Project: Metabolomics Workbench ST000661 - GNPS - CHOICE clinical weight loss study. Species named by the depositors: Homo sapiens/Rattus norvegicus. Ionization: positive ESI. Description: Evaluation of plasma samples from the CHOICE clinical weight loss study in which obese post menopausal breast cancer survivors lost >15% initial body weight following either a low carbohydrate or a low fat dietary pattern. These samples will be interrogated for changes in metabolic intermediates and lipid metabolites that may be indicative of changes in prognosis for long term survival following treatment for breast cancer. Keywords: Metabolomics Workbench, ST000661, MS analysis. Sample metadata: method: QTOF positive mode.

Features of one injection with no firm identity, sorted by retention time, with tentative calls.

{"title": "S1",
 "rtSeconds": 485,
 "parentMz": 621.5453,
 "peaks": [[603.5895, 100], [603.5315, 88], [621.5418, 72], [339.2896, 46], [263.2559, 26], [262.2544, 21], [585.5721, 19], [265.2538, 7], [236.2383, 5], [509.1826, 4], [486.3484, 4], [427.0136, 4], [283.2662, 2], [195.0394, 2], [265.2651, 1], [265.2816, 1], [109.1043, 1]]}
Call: Tentative composition C39H73O5+.

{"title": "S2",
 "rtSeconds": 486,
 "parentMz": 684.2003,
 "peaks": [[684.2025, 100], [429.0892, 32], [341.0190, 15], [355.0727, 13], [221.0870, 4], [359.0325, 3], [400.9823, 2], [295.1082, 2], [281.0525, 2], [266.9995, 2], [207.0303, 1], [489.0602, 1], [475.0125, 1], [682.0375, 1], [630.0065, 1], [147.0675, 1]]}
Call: Reads as siloxane background ion.

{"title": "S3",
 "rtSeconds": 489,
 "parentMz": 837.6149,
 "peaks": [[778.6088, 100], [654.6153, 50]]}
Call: Tentative composition C50H86NaO8+. Another ion of the same compound would help confirm this.

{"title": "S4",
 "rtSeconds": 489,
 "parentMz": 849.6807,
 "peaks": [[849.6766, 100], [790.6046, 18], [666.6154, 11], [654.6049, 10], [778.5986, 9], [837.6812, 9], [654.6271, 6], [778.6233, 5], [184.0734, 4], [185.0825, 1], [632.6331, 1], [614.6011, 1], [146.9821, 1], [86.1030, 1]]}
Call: Tentative composition C49H94NaO9+. Another ion of the same compound would help confirm this.
Fragment ions: 184.0734: C9H12O4+•; 849.6766: C49H94NaO9+ precursor

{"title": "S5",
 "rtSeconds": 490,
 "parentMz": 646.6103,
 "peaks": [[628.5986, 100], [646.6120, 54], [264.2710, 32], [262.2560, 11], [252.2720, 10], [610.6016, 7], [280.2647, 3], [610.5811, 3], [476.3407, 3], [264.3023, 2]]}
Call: Tentative composition C42H80NO3+. Another ion of the same compound would help confirm this.

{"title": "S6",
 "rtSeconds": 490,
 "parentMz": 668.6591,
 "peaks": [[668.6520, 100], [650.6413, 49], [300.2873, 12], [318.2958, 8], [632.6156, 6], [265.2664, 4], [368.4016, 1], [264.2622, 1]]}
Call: A weak lead: Cer 42:0;O3, C42H85NO4, [M+H]+. This scan alone may not settle the call.
Fragment ions: 650.6413: C42H84NO3+ loss of H2O; 668.6520: C42H86NO4+ precursor

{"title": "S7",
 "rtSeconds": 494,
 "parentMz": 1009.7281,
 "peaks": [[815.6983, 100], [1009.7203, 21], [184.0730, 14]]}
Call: Tentative composition C60H102N2O8P+. This scan alone may not settle the call.

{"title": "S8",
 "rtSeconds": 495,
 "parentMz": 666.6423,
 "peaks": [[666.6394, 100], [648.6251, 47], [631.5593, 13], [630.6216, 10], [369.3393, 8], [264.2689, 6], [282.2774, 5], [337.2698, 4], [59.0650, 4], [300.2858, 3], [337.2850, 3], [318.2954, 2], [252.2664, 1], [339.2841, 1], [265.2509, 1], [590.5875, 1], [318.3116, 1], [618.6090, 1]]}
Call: Neutral losses: 2 H2O to 630.6216. Ranked ion formulas (unconfirmed): C42H84NO4+ (53% of fragment height). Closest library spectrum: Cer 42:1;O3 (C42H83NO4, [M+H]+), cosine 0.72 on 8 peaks; too weak to name it.

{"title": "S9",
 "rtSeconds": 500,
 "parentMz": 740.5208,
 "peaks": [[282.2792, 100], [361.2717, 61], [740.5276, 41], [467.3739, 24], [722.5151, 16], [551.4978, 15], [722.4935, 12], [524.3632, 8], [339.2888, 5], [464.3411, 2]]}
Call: [M+H]+ of C41H74NO8P; a weak lead is CCC=CCC=CCC=CCC=CCCCCCCC(=O)OCC(O)COP(=O)(O)OCCNC(=O)CCCCCCCCCCCCCCC or something close to it. Class: Glycerophospholipids.
Fragment ions: 282.2792: C18H36NO+; 339.2888: C21H39O3+; 361.2717: C23H37O3+; 467.3739: C28H51O5+; 722.4935: C41H71O8P+•; 722.5151: C41H73NO7P+ loss of H2O; 740.5276: C41H75NO8P+ precursor
Structure candidates for C41H74NO8P [M+H]+, most likely first: 51% CCC=CCC=CCC=CCC=CCCCCCCC(=O)OCC(O)COP(=O)(O)OCCNC(=O)CCCCCCCCCCCCCCC; 49% something else

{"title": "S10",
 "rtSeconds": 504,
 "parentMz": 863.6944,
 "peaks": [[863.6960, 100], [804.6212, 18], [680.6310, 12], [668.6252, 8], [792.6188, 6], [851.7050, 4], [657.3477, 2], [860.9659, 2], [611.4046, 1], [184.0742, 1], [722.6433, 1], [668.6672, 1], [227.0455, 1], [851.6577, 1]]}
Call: Likely formula C49H97N2O6P ([M+Na]+, ion C49H97N2NaO6P+). Class: Sphingolipids.
Fragment ions: 804.6212: C46H88NNaO6P+ loss of C3H9N; 863.6960: C49H97N2NaO6P+ precursor

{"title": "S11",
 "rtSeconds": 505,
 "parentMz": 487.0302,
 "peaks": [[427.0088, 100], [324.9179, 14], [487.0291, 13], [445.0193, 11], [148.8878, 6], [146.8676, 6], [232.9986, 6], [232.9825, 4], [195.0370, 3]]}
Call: Neutral losses: C2H2O to 445.0193, C2H4O2 to 427.0088.

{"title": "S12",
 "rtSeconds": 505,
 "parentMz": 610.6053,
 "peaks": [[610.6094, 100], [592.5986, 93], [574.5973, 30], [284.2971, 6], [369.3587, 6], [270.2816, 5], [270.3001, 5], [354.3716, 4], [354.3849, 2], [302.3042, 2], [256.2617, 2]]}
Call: Tentative composition C39H78NO3+. What was isolated is the M+2 isotope of that ion.

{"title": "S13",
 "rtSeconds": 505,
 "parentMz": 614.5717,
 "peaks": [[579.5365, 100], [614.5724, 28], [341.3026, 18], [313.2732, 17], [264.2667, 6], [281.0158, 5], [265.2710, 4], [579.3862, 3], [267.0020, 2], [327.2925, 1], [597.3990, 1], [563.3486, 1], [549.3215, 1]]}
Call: Tentative composition C37H76NO5+.
Fragment ions: 313.2732: C19H37O3+; 579.5365: C37H71O4+ loss of H2O + NH3; 614.5724: C37H76NO5+ precursor

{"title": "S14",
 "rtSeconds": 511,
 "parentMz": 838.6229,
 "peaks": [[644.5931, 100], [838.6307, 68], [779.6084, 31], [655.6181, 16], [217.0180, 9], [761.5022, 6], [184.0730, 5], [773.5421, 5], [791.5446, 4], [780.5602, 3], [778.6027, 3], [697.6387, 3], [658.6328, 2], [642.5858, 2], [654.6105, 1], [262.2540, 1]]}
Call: A weak lead: PC 38:1, C46H90NO8P, [M+Na]+. Another ion of the same compound would help confirm this.
Fragment ions: 655.6181: C41H84O3P+ loss of C5H6NNaO5; 838.6307: C46H90NNaO8P+ precursor

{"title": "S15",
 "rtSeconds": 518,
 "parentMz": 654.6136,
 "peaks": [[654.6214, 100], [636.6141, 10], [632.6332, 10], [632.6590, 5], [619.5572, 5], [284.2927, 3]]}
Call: Ion formula C42H81NNaO2+; adduct and structure open. Another ion of the same compound would help confirm this.

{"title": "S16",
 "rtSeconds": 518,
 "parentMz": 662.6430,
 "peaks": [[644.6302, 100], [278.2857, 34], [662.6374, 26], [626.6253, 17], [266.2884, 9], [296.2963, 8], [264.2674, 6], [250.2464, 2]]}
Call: A weak lead: Cer 43:2;O2, C43H83NO3, [M+H]+.
Fragment ions: 264.2674: C18H34N+; 278.2857: C19H36N+; 296.2963: C19H38NO+; 626.6253: C43H80NO+ loss of 2 H2O; 644.6302: C43H82NO2+ loss of H2O; 662.6374: C43H84NO3+ precursor

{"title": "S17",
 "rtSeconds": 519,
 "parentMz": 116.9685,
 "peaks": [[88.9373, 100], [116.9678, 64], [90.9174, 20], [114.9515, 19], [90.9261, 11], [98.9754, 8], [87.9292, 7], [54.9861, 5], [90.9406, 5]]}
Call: Reads as inorganic or metal-containing ion.

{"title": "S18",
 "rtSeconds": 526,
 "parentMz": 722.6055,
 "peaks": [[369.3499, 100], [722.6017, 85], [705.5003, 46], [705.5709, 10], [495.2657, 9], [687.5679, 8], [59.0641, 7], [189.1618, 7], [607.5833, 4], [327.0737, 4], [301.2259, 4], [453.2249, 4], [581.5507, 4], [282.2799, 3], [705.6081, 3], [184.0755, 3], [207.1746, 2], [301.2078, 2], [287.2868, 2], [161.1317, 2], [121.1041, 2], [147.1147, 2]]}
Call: Probably CE 20:4;O2, C47H76O4, as [M+NH4]+.
Fragment ions: 369.3499: C27H45+; 607.5833: C43H75O+ loss of C4H5NO3; 687.5679: C47H75O3+ loss of H2O + NH3; 722.6017: C47H80NO4+ precursor

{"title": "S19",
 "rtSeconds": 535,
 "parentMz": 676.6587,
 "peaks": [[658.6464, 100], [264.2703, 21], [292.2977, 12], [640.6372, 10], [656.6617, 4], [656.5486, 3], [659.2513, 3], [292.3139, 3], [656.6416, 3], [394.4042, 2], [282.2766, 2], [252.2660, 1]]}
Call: A weak lead: Cer 44:2;O2, C44H85NO3, [M+H]+.
Fragment ions: 264.2703: C18H34N+; 640.6372: C44H82NO+ loss of 2 H2O; 658.6464: C44H84NO2+ loss of H2O

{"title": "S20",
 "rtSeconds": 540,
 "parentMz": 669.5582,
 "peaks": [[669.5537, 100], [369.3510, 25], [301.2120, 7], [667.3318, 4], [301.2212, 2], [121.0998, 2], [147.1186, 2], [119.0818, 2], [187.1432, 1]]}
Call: Probably CE 18:3, C45H74O2, as [M+Na]+.
Fragment ions: 301.2120: C18H30NaO2+; 669.5537: C45H74NaO2+ precursor

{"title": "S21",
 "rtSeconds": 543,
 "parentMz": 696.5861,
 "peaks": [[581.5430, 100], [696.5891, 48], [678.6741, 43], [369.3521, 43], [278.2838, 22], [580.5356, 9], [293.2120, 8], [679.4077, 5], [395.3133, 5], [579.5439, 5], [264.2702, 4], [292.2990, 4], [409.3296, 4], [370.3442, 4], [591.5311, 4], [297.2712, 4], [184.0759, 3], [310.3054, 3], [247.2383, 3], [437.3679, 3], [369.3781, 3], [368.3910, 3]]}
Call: Tentative composition C45H78NO4+. This scan alone may not settle the call.

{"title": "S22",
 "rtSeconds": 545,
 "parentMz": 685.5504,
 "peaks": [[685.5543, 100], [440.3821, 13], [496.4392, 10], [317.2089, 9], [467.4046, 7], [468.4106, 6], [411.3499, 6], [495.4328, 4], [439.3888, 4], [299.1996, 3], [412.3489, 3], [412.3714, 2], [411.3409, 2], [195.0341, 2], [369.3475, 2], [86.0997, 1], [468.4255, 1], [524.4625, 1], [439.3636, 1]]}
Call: Tentative composition C45H74NaO3+. Another ion of the same compound would help confirm this.
